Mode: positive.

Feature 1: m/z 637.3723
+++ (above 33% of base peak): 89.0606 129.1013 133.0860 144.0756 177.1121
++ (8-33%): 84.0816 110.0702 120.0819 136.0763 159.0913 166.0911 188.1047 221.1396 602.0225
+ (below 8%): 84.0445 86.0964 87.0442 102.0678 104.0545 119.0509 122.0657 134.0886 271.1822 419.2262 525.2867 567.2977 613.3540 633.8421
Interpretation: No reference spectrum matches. No formula scored well. Fragments with one fitting formula: 136.0763 C8H10NO+, 87.0442 C4H7O2+, 86.0964 C5H12N+, 84.0445 C4H6NO+. Eluted at 243 s.

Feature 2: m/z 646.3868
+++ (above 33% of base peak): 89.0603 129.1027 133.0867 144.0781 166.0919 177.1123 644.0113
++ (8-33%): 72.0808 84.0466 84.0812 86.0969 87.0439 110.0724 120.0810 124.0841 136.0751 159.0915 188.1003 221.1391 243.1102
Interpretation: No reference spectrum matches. No formula scored well. Fragments with one fitting formula: 120.0810 C8H10N+, 89.0603 C4H9O2+, 86.0969 C5H12N+, 84.0812 C5H10N+, 72.0808 C4H10N+. Commonly read as 120.0810 (phenylalanine immonium), 89.0603 (polyethylene glycol unit), 84.0812 (lysine or pipecolate immonium), though other structures fit. Eluted at 243 s.

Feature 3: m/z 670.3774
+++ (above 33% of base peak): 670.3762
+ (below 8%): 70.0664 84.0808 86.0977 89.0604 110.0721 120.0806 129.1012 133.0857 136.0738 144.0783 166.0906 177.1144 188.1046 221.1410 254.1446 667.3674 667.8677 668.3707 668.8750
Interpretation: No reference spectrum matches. No formula scored well. Fragments with one fitting formula: 110.0721 C5H8N3+, 89.0604 C4H9O2+, 84.0808 C5H10N+. Commonly read as 110.0721 (histidine immonium), 89.0604 (polyethylene glycol unit), though other structures fit. Eluted at 244 s.

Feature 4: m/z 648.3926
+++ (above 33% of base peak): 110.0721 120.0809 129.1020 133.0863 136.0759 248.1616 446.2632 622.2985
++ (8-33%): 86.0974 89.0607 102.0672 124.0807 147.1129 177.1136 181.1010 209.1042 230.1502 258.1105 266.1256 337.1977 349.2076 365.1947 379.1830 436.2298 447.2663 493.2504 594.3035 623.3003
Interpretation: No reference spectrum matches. No formula scored well. Fragments with one fitting formula: 136.0759 C8H10NO+, 120.0809 C8H10N+, 110.0721 C5H8N3+. Commonly read as 136.0759 (tyrosine immonium), 120.0809 (phenylalanine immonium), 110.0721 (histidine immonium), though other structures fit. Eluted at 244 s.

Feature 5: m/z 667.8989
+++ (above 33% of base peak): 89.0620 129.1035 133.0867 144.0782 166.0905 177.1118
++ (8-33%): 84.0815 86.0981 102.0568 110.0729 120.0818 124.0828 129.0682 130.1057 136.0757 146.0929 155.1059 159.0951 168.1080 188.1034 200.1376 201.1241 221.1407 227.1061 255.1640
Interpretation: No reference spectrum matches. No formula scored well. Fragments with one fitting formula: 146.0929 C5H12N3O2+, 84.0815 C5H10N+. Eluted at 245 s.

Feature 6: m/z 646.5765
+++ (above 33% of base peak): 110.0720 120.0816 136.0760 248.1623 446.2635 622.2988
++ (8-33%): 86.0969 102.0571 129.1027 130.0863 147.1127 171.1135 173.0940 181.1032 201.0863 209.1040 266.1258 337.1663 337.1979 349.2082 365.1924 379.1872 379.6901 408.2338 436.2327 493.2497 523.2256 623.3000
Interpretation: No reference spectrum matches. No formula scored well. Fragments with one fitting formula: 171.1135 C8H15N2O2+, 136.0760 C8H10NO+, 130.0863 C6H12NO2+, 120.0816 C8H10N+, 110.0720 C5H8N3+, 86.0969 C5H12N+. Commonly read as 136.0760 (tyrosine immonium), 120.0816 (phenylalanine immonium), 110.0720 (histidine immonium), though other structures fit. Eluted at 245 s.

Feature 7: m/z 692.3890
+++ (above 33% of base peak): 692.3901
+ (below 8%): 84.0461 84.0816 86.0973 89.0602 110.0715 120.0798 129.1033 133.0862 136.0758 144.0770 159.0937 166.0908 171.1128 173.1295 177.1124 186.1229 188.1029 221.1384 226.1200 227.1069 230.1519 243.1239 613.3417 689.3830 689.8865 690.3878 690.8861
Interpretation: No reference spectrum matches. No formula scored well. Fragments with one fitting formula: 173.1295 C8H17N2O2+, 136.0758 C8H10NO+, 110.0715 C5H8N3+, 89.0602 C4H9O2+. Commonly read as 136.0758 (tyrosine immonium), 110.0715 (histidine immonium), 89.0602 (polyethylene glycol unit), though other structures fit. Eluted at 246 s.

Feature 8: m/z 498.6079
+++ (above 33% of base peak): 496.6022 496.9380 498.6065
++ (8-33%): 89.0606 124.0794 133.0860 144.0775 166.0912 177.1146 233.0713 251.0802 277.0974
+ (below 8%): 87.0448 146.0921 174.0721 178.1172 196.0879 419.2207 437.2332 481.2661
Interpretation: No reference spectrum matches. No formula scored well. Fragments with one fitting formula: 87.0448 C4H7O2+. Eluted at 249 s.

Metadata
Organism: Homo sapiens
Acquired on: impact
Study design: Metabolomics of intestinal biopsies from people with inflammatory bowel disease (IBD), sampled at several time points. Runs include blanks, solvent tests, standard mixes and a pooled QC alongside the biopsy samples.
Clinical group: inflammatory bowel disease
Material: intestinal biopsy
